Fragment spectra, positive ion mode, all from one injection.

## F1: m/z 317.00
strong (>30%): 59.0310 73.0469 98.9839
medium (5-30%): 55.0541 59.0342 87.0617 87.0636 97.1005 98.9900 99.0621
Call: By mass alone: 55.0541 C4H7+. Retention 20.1 min.

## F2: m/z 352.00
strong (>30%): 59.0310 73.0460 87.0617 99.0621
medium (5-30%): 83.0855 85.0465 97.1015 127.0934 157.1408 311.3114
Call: By mass alone: 97.1015 C7H13+, 83.0855 C6H11+. Retention 20.1 min.

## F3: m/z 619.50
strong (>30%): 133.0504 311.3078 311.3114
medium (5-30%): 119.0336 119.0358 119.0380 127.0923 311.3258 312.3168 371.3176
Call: Not annotated. Retention 20.1 min.

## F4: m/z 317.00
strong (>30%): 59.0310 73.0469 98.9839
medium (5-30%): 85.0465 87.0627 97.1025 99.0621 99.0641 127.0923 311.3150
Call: Unknown. Retention 20.1 min.

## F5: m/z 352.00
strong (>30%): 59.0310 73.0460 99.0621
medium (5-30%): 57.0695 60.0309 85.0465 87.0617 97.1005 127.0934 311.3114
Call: By mass alone: 57.0695 C4H9+. Retention 20.1 min.

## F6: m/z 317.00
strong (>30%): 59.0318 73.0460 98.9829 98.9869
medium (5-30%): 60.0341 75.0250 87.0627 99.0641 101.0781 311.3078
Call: Not annotated. Retention 20.1 min.

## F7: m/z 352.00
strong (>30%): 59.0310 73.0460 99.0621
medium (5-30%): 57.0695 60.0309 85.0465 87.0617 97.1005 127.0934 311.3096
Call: By mass alone: 57.0695 C4H9+. Retention 20.1 min.

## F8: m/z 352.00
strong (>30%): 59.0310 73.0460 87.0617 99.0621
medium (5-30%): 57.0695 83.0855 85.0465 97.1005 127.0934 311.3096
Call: By mass alone: 83.0855 C6H11+, 57.0695 C4H9+. Retention 20.1 min.

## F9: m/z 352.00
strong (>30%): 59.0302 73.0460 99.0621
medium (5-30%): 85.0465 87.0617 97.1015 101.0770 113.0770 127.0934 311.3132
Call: By mass alone: 97.1015 C7H13+. Retention 20.2 min.

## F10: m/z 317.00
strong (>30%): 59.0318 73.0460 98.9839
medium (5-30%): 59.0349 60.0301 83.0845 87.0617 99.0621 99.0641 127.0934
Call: Unknown. Retention 20.2 min.

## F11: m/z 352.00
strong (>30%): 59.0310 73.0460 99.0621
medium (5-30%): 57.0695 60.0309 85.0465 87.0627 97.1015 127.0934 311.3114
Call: By mass alone: 97.1015 C7H13+, 57.0695 C4H9+. Retention 20.2 min.

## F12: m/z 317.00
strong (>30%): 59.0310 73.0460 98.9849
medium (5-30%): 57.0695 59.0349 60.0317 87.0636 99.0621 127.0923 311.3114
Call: By mass alone: 57.0695 C4H9+. Retention 20.2 min.

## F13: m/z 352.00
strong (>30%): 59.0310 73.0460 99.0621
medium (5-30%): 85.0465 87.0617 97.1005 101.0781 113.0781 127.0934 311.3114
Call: No annotation. Retention 20.2 min.

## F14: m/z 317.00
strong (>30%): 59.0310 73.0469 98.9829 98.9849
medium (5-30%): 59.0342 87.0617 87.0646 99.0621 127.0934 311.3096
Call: Unknown. Retention 20.2 min.

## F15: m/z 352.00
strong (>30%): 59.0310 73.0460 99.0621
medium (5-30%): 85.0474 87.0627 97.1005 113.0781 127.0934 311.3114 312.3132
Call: No confident match or formula. Retention 20.2 min.

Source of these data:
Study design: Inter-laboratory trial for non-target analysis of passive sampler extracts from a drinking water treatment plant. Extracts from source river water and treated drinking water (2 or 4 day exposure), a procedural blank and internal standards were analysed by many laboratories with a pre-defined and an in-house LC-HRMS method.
Method: in-house method, reversed-phase LC-HRMS
Run type: blank
Keywords: Network
